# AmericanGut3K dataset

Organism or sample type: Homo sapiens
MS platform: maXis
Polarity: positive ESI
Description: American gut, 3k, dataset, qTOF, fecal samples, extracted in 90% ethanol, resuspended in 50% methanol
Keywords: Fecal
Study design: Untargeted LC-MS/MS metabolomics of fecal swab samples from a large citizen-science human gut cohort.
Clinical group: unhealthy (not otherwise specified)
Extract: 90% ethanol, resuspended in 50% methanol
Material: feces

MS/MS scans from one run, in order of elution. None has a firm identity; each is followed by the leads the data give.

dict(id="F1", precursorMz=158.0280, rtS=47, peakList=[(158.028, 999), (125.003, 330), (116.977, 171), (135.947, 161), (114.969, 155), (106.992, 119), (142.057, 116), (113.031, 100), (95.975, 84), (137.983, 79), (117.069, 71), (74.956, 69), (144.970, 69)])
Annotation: Ion formula probably C6H8NO2S+. This scan alone may not settle the call.

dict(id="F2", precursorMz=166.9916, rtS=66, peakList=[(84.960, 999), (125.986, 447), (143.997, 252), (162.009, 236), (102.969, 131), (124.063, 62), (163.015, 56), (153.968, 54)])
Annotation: Reads as inorganic or metal-containing ion. (p = 0.80)

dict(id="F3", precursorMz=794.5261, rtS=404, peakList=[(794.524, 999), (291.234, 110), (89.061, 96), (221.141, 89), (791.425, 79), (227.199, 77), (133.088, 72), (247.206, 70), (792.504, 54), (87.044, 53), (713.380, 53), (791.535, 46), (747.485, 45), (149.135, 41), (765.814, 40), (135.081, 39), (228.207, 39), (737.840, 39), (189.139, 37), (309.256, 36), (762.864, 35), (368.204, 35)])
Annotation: By mass alone: 135.081 C9H11O+, 87.044 C4H7O2+. Formula: undetermined. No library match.

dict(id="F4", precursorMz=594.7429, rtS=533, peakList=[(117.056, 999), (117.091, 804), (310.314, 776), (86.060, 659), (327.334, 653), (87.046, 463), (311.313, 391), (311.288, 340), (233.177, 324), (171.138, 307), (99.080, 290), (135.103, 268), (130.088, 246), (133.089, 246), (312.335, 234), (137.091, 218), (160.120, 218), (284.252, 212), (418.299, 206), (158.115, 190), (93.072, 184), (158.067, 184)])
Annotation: By mass alone: 86.060 C4H8NO+. Formula: undetermined. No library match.

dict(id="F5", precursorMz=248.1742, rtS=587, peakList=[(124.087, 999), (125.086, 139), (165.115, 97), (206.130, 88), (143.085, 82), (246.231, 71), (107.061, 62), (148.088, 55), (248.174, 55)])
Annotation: Ion formula probably C16H23O2+. What was isolated is the M+1 isotope of that ion. (p = 0.78)

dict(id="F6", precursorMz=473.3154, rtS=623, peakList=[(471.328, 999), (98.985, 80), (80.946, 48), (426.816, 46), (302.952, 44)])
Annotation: Ion formula probably C24H51KO4P+. This ion alone may not settle the call. Much of the strong signal is not assigned to this ion.
